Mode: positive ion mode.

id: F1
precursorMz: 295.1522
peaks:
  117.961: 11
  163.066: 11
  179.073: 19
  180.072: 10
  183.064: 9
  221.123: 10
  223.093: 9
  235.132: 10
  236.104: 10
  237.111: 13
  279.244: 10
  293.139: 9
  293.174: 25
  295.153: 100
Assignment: Best ion formula, uncertain: C14H24NaO5+. A better scan would help confirm this. Elutes at 810 s.

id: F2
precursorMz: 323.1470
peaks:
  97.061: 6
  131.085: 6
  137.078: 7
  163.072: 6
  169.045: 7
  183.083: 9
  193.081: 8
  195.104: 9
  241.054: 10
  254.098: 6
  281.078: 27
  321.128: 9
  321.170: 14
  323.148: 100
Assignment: Low-mass fragments fit 131.085 C10H11+. Elutes at 827 s.

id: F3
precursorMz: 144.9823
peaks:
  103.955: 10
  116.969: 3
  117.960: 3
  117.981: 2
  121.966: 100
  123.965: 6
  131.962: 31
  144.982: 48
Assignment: Likely inorganic or metal-containing ion. (p = 0.80). Elutes at 808 s.

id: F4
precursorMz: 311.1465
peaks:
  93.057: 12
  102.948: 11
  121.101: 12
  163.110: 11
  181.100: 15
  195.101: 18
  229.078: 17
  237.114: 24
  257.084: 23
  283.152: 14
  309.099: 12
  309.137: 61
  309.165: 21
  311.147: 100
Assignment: Best ion formula, uncertain: C14H24NaO6+. A better scan would help confirm this. Elutes at 808 s.

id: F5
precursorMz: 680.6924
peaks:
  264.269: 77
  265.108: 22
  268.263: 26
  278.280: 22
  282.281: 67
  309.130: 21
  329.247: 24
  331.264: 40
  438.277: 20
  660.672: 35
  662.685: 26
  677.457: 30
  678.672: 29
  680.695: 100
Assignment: C44H90NO3+; most likely C44H89NO3 as [M+H]+. No structure assigned. Elutes at 819 s.

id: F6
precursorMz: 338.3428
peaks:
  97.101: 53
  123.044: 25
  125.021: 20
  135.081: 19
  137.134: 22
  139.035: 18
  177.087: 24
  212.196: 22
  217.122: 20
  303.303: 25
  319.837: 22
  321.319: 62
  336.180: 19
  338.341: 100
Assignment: Best ion formula, uncertain: C22H44NO+. A better scan would help confirm this. Much of the strong signal is not assigned to this ion. Elutes at 810 s.

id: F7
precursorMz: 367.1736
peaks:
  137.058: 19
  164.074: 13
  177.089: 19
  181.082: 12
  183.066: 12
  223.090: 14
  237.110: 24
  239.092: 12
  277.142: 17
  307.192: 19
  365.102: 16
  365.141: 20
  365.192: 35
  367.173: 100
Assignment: Best ion formula, uncertain: C17H28NaO7+. This spectrum alone may not be enough to confirm it. Elutes at 812 s.

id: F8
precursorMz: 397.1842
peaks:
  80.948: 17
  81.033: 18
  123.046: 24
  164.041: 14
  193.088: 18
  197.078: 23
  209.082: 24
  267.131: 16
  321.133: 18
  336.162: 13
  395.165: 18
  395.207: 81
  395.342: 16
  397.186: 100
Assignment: Best ion formula, uncertain: C18H30NaO8+. A better scan would help confirm this. Elutes at 818 s.

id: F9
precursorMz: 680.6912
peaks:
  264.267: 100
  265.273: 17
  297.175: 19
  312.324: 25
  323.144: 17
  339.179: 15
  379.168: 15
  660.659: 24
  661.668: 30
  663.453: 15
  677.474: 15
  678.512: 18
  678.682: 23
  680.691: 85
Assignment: Best ion formula, uncertain: C44H90NO3+. A better scan would help confirm this. Elutes at 817 s.

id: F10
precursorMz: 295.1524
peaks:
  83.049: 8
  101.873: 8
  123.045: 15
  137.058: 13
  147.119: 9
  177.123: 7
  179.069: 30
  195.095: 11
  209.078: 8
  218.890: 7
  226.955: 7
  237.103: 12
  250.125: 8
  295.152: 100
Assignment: Best ion formula, uncertain: C14H24NaO5+. A better scan would help confirm this. Elutes at 809 s.

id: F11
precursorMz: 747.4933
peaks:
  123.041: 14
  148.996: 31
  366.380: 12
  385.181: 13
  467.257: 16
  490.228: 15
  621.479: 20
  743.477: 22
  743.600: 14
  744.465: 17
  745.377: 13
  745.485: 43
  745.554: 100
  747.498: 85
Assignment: Ion formula C41H73NaO8P+; adduct and structure open. A better scan would help confirm this. Elutes at 827 s.

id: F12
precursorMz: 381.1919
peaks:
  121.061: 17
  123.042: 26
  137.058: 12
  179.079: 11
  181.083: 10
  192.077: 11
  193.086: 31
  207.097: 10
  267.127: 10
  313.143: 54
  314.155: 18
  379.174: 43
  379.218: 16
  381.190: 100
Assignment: Best ion formula, uncertain: C20H29O7+. A better scan would help confirm this. Elutes at 822 s.

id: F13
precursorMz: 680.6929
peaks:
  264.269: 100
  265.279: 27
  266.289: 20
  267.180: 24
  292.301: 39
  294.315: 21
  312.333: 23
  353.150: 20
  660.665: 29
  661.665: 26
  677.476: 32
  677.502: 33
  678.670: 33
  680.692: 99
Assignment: Best ion formula, uncertain: C44H90NO3+. Elutes at 818 s.

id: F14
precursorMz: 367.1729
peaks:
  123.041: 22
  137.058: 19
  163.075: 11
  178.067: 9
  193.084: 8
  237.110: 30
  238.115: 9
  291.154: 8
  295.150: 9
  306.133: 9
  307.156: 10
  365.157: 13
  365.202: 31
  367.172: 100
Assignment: Best ion formula, uncertain: C17H28NaO7+. This spectrum alone may not be enough to confirm it. Elutes at 810 s.

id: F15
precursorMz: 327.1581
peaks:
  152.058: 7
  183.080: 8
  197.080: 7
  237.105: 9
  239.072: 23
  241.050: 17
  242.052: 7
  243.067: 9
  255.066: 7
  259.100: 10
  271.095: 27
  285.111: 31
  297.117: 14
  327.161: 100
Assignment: Best ion formula, uncertain: C20H23O4+. A better scan would help confirm this. Elutes at 830 s.

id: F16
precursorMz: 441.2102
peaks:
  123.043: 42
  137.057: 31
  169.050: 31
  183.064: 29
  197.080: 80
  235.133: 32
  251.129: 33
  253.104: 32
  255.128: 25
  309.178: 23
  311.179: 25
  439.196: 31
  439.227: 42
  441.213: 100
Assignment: Low-mass fragments fit 169.050 C8H9O4+. Elutes at 817 s.

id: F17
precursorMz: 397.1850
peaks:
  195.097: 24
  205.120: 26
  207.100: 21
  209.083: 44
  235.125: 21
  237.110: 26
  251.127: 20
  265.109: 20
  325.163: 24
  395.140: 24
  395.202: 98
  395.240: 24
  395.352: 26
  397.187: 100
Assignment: Mass differences fit C6H10O4 to 251.127. Elutes at 827 s.

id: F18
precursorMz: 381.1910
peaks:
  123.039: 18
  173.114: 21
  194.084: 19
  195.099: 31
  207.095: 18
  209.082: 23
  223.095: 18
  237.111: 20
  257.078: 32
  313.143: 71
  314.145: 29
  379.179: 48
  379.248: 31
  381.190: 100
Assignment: Best ion formula, uncertain: C20H29O7+. Much of the strong signal is not assigned to this ion. Elutes at 819 s.

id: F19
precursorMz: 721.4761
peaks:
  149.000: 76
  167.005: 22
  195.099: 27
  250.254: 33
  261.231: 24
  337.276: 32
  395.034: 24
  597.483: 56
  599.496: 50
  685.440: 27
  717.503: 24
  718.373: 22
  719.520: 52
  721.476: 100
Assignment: Best ion formula, uncertain: C39H71NaO8P+. A better scan would help confirm this. Elutes at 814 s.

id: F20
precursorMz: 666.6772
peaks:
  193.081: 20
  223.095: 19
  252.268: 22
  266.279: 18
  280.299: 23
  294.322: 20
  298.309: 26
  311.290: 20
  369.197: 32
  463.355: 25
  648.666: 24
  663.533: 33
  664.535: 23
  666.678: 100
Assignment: Best ion formula, uncertain: C43H88NO3+. Much of the strong signal is not assigned to this ion. Elutes at 815 s.

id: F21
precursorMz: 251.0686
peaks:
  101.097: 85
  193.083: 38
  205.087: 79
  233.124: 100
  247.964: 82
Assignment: Best ion formula, uncertain: C14H12NaO3+. Another ion of the same compound would help confirm this. Elutes at 820 s.

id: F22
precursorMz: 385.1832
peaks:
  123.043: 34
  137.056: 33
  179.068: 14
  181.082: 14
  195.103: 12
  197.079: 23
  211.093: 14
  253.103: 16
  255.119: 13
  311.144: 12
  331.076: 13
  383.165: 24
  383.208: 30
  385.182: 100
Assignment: No confident match or formula. Elutes at 814 s.

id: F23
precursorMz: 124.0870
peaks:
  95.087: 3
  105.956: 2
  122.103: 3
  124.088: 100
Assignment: Best ion formula, uncertain: C6H10N3+. Elutes at 825 s.

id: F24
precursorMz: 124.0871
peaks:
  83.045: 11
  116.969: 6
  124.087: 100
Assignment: Best ion formula, uncertain: C6H10N3+. A better scan would help confirm this. Elutes at 826 s.

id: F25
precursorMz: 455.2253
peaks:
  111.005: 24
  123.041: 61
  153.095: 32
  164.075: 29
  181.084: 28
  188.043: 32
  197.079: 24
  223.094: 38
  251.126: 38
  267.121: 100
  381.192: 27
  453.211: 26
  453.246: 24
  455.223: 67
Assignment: Best ion formula, uncertain: C21H36NaO9+. Elutes at 826 s.

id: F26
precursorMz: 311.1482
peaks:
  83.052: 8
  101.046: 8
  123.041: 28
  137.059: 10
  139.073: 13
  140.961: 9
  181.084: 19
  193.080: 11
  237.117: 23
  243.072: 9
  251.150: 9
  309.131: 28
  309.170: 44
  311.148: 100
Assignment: Best ion formula, uncertain: C14H24NaO6+. A better scan would help confirm this. Elutes at 810 s.

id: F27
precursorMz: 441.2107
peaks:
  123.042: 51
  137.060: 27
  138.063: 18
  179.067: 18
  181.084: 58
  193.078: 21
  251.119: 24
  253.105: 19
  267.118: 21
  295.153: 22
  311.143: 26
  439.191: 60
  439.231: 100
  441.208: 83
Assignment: Mass differences fit C6H10O4 to 295.153. Low-mass fragments fit 137.060 C8H9O2+. Elutes at 815 s.

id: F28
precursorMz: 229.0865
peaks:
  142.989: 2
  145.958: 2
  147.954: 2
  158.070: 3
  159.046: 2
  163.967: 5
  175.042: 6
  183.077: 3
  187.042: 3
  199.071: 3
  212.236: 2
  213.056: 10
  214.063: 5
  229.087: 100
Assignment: Best ion formula, uncertain: C14H13O3+. Elutes at 827 s.

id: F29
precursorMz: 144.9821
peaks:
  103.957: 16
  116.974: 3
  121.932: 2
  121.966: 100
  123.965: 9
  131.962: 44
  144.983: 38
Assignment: Likely inorganic or metal-containing ion. (p = 0.80). Elutes at 807 s.

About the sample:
Species: Citrus sinensis
Acquired on: maXis 4G
Study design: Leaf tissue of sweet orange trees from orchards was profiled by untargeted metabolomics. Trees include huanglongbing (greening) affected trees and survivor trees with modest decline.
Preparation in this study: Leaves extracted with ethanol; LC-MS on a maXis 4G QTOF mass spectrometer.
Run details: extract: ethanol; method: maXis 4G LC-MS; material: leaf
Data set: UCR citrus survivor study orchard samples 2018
